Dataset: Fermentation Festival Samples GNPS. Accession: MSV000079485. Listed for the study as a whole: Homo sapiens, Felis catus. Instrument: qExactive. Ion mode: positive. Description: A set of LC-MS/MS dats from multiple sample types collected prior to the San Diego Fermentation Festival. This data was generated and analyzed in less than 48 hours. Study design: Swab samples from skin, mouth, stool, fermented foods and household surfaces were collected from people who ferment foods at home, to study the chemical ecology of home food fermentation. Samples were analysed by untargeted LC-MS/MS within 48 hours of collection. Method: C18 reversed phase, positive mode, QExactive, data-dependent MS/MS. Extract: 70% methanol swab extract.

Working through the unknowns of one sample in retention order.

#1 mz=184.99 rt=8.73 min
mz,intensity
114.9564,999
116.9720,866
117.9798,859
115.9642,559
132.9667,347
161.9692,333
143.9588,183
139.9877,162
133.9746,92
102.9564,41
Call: Reads as inorganic or metal-containing ion.

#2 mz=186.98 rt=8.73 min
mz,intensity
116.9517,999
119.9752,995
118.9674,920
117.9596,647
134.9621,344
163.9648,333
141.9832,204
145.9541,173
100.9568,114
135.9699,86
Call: Reads as inorganic or metal-containing ion.

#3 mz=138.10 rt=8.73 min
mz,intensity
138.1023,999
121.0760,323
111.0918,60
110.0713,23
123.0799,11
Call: No confident match or formula.

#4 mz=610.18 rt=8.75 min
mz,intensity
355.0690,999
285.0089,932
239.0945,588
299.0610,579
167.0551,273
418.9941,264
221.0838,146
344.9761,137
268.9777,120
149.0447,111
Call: Reads as siloxane background ion.

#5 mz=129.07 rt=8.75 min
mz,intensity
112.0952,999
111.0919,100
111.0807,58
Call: Unknown.

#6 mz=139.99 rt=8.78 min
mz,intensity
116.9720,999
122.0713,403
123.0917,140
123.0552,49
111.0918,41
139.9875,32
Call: Unknown.

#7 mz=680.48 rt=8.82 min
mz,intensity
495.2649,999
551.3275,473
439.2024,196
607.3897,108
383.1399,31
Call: Unknown.

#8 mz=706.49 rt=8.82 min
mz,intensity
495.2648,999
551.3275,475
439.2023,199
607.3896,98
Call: No confident match or formula.

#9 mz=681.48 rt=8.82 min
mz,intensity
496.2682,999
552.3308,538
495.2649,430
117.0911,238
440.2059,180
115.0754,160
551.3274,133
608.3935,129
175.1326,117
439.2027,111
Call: Tentative composition C42H67NO4P+. The selected precursor is its M+1 isotope peak.

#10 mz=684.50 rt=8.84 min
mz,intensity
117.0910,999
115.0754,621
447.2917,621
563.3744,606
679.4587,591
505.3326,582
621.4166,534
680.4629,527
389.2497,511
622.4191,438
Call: Fragments with one fitting formula: 117.0910 C6H13O2+, 115.0754 C6H11O2+.

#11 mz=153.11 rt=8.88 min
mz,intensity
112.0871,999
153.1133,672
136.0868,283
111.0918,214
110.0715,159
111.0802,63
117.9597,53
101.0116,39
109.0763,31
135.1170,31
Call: No confident match or formula.

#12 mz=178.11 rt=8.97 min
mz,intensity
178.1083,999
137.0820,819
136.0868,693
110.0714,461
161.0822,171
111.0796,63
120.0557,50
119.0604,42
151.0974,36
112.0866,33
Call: Fragments with one fitting formula: 137.0820 C6H9N4+, 136.0868 C7H10N3+, 120.0557 C6H6N3+, 119.0604 C7H7N2+.

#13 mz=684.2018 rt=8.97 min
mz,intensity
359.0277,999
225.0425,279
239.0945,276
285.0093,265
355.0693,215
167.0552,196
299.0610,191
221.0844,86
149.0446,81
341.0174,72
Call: Reads as siloxane background ion.

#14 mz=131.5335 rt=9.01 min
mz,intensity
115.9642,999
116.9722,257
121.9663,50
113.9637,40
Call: Reads as inorganic or metal-containing ion.

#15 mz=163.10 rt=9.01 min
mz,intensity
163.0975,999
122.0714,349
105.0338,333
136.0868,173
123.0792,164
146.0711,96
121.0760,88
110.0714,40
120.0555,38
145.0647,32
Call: No confident match or formula.

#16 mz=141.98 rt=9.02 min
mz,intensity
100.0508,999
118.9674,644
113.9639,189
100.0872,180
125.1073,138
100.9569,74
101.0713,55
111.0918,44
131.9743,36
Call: Unassigned.

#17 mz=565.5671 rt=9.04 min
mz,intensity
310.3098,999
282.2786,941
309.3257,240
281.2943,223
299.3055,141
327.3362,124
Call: Unassigned.

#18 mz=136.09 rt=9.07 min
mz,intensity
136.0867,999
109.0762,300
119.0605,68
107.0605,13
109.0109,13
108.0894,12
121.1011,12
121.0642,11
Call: Unknown.

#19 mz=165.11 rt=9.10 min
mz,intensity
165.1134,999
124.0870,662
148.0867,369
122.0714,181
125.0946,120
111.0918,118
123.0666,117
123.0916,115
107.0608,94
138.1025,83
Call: Fragments with one fitting formula: 111.0918 C6H11N2+.

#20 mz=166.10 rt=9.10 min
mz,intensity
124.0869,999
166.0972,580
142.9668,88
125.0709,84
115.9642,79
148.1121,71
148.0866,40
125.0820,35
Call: Not annotated.

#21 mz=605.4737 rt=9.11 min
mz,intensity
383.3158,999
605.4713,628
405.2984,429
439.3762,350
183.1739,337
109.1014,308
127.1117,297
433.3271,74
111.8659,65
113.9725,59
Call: Fragments with one fitting formula: 127.1117 C8H15O+, 109.1014 C8H13+.

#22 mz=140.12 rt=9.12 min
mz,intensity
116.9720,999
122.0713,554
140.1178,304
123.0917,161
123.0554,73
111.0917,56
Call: Fragments with one fitting formula: 123.0917 C7H11N2+, 111.0917 C6H11N2+.

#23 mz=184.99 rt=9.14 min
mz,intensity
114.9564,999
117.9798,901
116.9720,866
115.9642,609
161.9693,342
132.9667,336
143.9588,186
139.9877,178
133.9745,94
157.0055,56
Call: Reads as inorganic or metal-containing ion.

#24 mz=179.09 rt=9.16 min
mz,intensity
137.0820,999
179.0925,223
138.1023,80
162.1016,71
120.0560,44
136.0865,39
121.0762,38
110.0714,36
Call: Fragments with one fitting formula: 137.0820 C6H9N4+.

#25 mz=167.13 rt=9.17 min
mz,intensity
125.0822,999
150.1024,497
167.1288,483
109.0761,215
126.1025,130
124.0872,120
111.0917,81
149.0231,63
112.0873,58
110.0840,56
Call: Fragments with one fitting formula: 150.1024 C8H12N3+, 126.1025 C6H12N3+, 125.0822 C5H9N4+, 111.0917 C6H11N2+, 109.0761 C6H9N2+.

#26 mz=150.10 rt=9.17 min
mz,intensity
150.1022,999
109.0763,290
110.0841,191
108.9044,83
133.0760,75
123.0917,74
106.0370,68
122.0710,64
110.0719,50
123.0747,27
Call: Not annotated.

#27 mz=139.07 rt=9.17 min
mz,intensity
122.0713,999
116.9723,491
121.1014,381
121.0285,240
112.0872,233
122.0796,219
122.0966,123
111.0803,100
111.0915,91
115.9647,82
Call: No annotation.

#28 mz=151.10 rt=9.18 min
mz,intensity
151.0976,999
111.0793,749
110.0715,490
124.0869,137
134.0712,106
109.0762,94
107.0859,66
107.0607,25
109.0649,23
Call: Fragments with one fitting formula: 109.0762 C6H9N2+, 107.0859 C8H11+.

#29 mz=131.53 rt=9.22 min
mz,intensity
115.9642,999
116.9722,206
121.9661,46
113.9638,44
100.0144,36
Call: Reads as inorganic or metal-containing ion.

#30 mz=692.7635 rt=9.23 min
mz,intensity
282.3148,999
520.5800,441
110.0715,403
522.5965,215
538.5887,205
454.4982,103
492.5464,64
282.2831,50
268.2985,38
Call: Reads as inorganic or metal-containing ion.

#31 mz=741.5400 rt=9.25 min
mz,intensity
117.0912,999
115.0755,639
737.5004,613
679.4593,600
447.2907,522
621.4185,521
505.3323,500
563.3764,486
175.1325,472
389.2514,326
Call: Fragments with one fitting formula: 117.0912 C6H13O2+, 115.0755 C6H11O2+.

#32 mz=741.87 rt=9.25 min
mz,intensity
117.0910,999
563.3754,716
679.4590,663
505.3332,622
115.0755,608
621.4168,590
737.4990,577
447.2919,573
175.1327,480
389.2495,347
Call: Fragments with one fitting formula: 117.0910 C6H13O2+, 115.0755 C6H11O2+.

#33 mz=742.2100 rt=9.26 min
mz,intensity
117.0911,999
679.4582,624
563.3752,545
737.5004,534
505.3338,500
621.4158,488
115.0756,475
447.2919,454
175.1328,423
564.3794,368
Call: Fragments with one fitting formula: 117.0911 C6H13O2+, 115.0756 C6H11O2+.

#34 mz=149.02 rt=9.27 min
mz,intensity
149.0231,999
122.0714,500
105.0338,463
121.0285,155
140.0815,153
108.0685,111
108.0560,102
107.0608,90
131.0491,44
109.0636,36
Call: Unknown.
